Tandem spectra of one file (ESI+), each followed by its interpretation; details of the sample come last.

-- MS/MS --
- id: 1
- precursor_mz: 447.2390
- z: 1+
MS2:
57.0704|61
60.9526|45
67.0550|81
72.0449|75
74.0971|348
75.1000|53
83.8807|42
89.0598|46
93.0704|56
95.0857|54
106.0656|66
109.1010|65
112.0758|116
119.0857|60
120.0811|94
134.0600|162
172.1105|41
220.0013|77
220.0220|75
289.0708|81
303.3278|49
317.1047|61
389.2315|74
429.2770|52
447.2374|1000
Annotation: Fragments with one fitting formula: 134.0600 C8H8NO+, 120.0811 C8H10N+, 119.0857 C9H11+, 112.0758 C6H10NO+, 106.0656 C7H8N+, 95.0857 C7H11+, 93.0704 C7H9+, 89.0598 C4H9O2+, 74.0971 C4H12N+, 72.0449 C3H6NO+, 57.0704 C4H9+. Observed at 589 s.

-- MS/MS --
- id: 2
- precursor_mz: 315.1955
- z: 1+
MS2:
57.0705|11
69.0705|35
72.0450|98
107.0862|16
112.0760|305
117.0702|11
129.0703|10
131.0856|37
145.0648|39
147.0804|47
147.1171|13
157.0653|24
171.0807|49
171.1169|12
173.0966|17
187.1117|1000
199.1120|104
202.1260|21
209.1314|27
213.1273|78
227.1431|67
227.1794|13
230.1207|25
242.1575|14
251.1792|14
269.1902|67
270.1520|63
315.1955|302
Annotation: Tentatively CC(C)c1ccc2c(c1)C(=O)CC1C(C)(C(=O)O)CCCC21C (C20H26O3, [M+H]+). Likely class: Prenol lipids. Confidence 0.66. Observed at 589 s.
Peaks:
315.1955 = C20H27O3+ precursor
269.1902 = C19H25O+ (CH2O2 lost)
227.1431 = C16H19O+ (C4H8O2 lost)
213.1273 = C15H17O+
199.1120 = C14H15O+
187.1117 = C13H15O+
171.0807 = C12H11O+
147.0804 = C10H11O+
Structure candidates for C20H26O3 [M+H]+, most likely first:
0.66 CC(C)c1ccc2c(c1)C(=O)CC1C(C)(C(=O)O)CCCC21C
0.06 CC(C)c1ccc2c(c1)C(=O)CC1C(C)(C)CCCC21C(=O)O
0.05 CC(C)c1ccc2c(c1)C(=O)CC1C(C)(OC=O)CCCC21C
0.04 CC(C)c1ccc2c(c1)CC(=O)C1C(C)(C(=O)O)CCCC21C
0.04 CC(C)c1ccc2c(c1)C(=O)CC1(C)C(C(=O)O)CCCC21C
0.15 other

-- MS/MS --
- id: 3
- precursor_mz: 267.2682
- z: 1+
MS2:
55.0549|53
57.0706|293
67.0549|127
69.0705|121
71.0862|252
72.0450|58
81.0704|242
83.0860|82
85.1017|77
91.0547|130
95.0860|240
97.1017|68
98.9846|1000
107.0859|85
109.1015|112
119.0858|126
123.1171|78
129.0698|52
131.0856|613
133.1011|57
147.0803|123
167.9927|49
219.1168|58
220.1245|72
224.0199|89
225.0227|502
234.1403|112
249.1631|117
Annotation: Best ion formula, uncertain: C18H35O+. Observed at 590 s.

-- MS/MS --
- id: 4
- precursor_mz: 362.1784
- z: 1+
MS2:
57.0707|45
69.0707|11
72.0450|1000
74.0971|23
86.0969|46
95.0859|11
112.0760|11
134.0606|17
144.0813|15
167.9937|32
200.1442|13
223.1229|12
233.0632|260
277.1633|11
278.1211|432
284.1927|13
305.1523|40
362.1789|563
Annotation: Formula candidates: C20H28NO3S+ 0.57; C14H29NNaO8+ 0.42. Top candidate: [M+H]+ of C20H27NO3S. Assuming C20H28NO3S+: fragments: 278.1211 C15H20NO2S+, 233.0632 C13H13O2S+, 86.0969 C5H12N+, 72.0450 C3H6NO+, 57.0707 C4H9+. Observed at 592 s.

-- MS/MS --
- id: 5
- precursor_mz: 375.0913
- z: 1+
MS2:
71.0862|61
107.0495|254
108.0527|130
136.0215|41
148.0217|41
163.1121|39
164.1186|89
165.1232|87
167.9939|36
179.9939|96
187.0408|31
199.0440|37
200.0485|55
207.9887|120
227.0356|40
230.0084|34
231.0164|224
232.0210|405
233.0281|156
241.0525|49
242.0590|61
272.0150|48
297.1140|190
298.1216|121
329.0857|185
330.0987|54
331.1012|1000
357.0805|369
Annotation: Mass differences fit H2O to 357.0805, CO2 to 331.1012, CH2O2 to 329.0857. Fragments with one fitting formula: 164.1186 C9H14N3+, 107.0495 C7H7O+. Observed at 592 s.

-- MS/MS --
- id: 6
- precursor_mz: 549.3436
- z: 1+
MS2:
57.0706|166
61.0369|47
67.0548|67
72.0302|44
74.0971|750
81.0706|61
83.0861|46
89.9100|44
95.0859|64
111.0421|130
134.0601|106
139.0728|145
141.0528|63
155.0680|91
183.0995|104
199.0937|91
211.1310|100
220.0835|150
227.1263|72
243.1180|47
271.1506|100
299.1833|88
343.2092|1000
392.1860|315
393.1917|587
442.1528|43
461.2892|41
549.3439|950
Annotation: Fragments with one fitting formula: 134.0601 C8H8NO+, 95.0859 C7H11+, 74.0971 C4H12N+, 67.0548 C5H7+. Observed at 592 s.

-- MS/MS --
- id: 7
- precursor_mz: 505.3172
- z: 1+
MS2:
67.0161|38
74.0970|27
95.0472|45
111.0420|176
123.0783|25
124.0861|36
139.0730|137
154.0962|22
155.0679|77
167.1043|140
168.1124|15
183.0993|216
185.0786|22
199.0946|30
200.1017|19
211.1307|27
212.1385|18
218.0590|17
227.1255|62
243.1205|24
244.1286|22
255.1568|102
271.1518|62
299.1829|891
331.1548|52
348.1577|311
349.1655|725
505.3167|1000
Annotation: Best ion formula, uncertain: C24H50NaO7S+. Confidence 0.57. Observed at 593 s.
Peaks:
505.3167 = C24H50NaO7S+ precursor
299.1829 = C14H28NaO5+
255.1568 = C12H24NaO4+
227.1255 = C10H20NaO4+
183.0993 = C8H16NaO3+
167.1043 = C8H16NaO2+
155.0679 = C6H12NaO3+
139.0730 = C6H12NaO2+
111.0420 = C4H8NaO2+
95.0472 = C4H8NaO+
67.0161 = C2H4NaO+

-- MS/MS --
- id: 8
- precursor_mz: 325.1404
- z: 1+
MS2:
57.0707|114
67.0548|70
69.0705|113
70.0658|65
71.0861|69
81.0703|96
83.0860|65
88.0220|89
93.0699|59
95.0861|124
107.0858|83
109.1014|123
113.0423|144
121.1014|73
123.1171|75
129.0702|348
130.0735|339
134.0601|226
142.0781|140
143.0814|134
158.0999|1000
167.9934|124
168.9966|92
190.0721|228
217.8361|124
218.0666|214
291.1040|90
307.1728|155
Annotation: Fragments with one fitting formula: 134.0601 C8H8NO+, 129.0702 C10H9+, 123.1171 C9H15+, 121.1014 C9H13+, 109.1014 C8H13+, 107.0858 C8H11+, 95.0861 C7H11+, 93.0699 C7H9+, 83.0860 C6H11+, 81.0703 C6H9+, 71.0861 C5H11+, 70.0658 C4H8N+, 69.0705 C5H9+, 67.0548 C5H7+. Observed at 594 s.

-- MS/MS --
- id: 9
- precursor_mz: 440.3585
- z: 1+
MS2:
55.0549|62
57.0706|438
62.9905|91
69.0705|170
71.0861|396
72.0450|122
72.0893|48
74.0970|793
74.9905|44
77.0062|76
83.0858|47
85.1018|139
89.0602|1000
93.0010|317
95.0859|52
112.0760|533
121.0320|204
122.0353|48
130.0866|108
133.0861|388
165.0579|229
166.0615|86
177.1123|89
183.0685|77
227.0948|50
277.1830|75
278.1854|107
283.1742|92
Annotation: Best ion formula, uncertain: C22H50NO7+. Confidence 0.57. Observed at 594 s.
Peaks:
177.1123 = C8H17O4+
133.0861 = C6H13O3+
95.0859 = C7H11+
89.0602 = C4H9O2+
85.1018 = C6H13+
83.0858 = C6H11+
71.0861 = C5H11+
69.0705 = C5H9+
57.0706 = C4H9+
55.0549 = C4H7+

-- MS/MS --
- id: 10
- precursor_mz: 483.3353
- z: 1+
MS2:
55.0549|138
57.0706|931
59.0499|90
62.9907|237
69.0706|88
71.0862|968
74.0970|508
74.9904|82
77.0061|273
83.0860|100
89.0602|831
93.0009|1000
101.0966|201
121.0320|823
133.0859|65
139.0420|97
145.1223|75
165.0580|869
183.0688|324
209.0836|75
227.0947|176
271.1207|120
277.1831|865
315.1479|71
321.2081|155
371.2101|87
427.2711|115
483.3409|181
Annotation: Fragments with one fitting formula: 145.1223 C8H17O2+, 133.0859 C6H13O3+, 101.0966 C6H13O+, 89.0602 C4H9O2+, 83.0860 C6H11+, 74.0970 C4H12N+, 71.0862 C5H11+. Observed at 595 s.

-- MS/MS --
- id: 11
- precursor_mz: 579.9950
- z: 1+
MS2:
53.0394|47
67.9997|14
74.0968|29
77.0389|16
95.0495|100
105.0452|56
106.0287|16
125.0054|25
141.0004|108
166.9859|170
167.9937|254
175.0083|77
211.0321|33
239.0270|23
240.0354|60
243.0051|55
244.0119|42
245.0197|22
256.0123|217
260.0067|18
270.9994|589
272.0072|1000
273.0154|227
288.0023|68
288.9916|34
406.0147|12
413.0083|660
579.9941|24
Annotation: Fragments with one fitting formula: 105.0452 C6H5N2+, 95.0495 C6H7O+. Observed at 595 s.

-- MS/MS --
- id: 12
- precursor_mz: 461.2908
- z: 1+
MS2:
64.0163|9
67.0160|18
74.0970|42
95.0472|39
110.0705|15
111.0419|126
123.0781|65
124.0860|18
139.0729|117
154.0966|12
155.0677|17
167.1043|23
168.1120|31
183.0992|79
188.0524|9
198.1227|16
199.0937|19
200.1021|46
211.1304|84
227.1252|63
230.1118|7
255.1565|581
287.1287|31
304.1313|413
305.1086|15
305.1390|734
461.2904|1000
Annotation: Best ion formula, uncertain: C22H46NaO6S+. Observed at 596 s.

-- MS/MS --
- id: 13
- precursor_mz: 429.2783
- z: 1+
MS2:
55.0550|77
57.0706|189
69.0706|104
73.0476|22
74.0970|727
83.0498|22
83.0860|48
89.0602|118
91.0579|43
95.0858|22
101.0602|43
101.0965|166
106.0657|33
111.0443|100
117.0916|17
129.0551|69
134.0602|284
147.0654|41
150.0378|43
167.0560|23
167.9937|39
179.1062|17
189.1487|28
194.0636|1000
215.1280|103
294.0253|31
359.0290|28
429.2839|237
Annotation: Formula candidates: C22H41N2O4S+ 0.63. Top candidate: [M+H]+ of C22H40N2O4S. Assuming C22H41N2O4S+: assigned ions: 215.1280 C11H19O4+, 194.0636 C10H12NOS+, 150.0378 C8H8NS+, 147.0654 C6H11O4+, 134.0602 C8H8NO+, 129.0551 C6H9O3+, 111.0443 C6H7O2+, 101.0965 C6H13O+, 101.0602 C5H9O2+, 91.0579 C4H11S+, 83.0860 C6H11+, 74.0970 C4H12N+, 69.0706 C5H9+, 57.0706 C4H9+, 55.0550 C4H7+. Observed at 597 s.

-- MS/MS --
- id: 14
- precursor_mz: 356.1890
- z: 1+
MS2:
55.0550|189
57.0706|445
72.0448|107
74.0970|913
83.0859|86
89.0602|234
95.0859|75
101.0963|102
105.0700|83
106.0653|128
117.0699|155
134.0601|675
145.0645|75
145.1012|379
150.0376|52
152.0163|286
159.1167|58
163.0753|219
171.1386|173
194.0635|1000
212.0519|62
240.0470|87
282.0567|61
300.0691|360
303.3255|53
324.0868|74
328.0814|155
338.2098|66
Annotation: Best ion formula, uncertain: C18H30NO4S+. This spectrum alone may not be enough to confirm it. Confidence 0.63. Observed at 597 s.
Peaks:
194.0635 = C10H12NOS+
171.1386 = C10H19O2+
163.0753 = C10H11O2+
159.1167 = C12H15+
152.0163 = C7H6NOS+
150.0376 = C8H8NS+
145.1012 = C11H13+
145.0645 = C10H9O+
134.0601 = C8H8NO+
117.0699 = C9H9+
106.0653 = C7H8N+
105.0700 = C8H9+
101.0963 = C6H13O+
95.0859 = C7H11+
83.0859 = C6H11+
74.0970 = C4H12N+
72.0448 = C3H6NO+
57.0706 = C4H9+
55.0550 = C4H7+

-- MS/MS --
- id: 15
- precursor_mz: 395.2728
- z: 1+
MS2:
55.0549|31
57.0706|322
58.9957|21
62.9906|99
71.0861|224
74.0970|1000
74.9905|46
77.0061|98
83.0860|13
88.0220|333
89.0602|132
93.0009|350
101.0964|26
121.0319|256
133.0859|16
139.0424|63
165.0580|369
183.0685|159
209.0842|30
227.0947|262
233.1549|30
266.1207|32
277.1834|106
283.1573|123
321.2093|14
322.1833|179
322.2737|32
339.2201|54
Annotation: Formula candidates: C22H39N2O2S+ 0.51. Top candidate: [M+H]+ of C22H38N2O2S. Assuming C22H39N2O2S+: peaks explained: 121.0319 C4H9O2S+, 93.0009 C2H5O2S+, 88.0220 C3H6NS+, 77.0061 C2H5OS+, 74.9905 C2H3OS+, 74.0970 C4H12N+, 71.0861 C5H11+, 62.9906 CH3OS+, 57.0706 C4H9+. Observed at 597 s.

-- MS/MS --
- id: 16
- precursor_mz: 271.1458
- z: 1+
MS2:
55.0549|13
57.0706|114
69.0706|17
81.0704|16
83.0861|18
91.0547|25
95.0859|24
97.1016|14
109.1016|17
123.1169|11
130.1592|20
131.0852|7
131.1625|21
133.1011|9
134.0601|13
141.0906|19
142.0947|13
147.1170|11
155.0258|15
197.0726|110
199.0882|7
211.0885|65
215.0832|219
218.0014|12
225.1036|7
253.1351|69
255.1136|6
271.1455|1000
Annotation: Ion C14H24O3P+, likely [M+H]+ of C14H23O3P; structure open. Confidence 0.81. Observed at 598 s.
Peaks:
271.1455 = C14H24O3P+ precursor
215.0832 = C10H16O3P+ (C4H8 lost)
147.1170 = C11H15+
133.1011 = C10H13+
123.1169 = C9H15+
109.1016 = C8H13+
97.1016 = C7H13+
95.0859 = C7H11+
91.0547 = C7H7+
83.0861 = C6H11+
81.0704 = C6H9+
69.0706 = C5H9+
57.0706 = C4H9+
55.0549 = C4H7+

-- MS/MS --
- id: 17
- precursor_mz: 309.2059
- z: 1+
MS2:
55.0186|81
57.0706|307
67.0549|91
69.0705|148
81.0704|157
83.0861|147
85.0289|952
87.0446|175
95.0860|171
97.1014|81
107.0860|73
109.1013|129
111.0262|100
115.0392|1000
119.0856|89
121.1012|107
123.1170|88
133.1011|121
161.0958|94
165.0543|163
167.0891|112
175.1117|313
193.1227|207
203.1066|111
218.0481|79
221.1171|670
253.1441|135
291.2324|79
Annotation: Ion C18H29O4+, likely [M+H]+ of C18H28O4; structure open. Confidence 0.80. Observed at 599 s.
Peaks:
253.1441 = C14H21O4+ (C4H8 lost)
221.1171 = C13H17O3+ (C5H12O lost)
193.1227 = C12H17O2+
175.1117 = C12H15O+
165.0543 = C9H9O3+
161.0958 = C11H13O+
133.1011 = C10H13+
123.1170 = C9H15+
121.1012 = C9H13+
119.0856 = C9H11+
115.0392 = C5H7O3+
109.1013 = C8H13+
107.0860 = C8H11+
97.1014 = C7H13+
95.0860 = C7H11+
87.0446 = C4H7O2+
85.0289 = C4H5O2+
83.0861 = C6H11+
81.0704 = C6H9+
69.0705 = C5H9+
67.0549 = C5H7+
57.0706 = C4H9+
55.0186 = C3H3O+

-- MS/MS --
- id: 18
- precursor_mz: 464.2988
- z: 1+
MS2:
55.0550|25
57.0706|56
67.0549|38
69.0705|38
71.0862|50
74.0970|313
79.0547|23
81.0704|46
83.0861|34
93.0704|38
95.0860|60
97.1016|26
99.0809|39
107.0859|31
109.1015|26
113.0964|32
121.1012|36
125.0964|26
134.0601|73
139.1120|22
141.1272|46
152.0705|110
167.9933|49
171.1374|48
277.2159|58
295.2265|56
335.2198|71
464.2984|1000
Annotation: Best ion formula, uncertain: C24H43NNaO6+. Another ion of the same compound would help confirm this. Confidence 0.87. Observed at 600 s.
Peaks:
464.2984 = C24H43NNaO6+ precursor
335.2198 = C18H32NaO4+
152.0705 = C8H10NO2+
141.1272 = C9H17O+
139.1120 = C9H15O+
134.0601 = C8H8NO+
125.0964 = C8H13O+
121.1012 = C9H13+
113.0964 = C7H13O+
109.1015 = C8H13+
107.0859 = C8H11+
99.0809 = C6H11O+
97.1016 = C7H13+
95.0860 = C7H11+
93.0704 = C7H9+
83.0861 = C6H11+
81.0704 = C6H9+
79.0547 = C6H7+
74.0970 = C4H12N+
71.0862 = C5H11+
69.0705 = C5H9+
67.0549 = C5H7+
57.0706 = C4H9+
55.0550 = C4H7+

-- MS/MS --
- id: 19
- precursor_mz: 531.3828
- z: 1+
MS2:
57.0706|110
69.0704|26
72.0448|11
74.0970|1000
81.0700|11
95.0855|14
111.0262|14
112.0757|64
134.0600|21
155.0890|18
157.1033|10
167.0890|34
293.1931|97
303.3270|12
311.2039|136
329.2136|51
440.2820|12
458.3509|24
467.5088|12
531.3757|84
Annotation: Fragments with one fitting formula: 112.0757 C6H10NO+, 74.0970 C4H12N+. Observed at 600 s.

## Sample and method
MS platform: Q Exactive HF
Preparation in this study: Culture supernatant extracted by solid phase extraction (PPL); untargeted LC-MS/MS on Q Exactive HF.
Extract: solid phase extraction (PPL)
Material: culture supernatant
Title: Iron Oxidizing Bacteria Exo-Metabolomics
MassIVE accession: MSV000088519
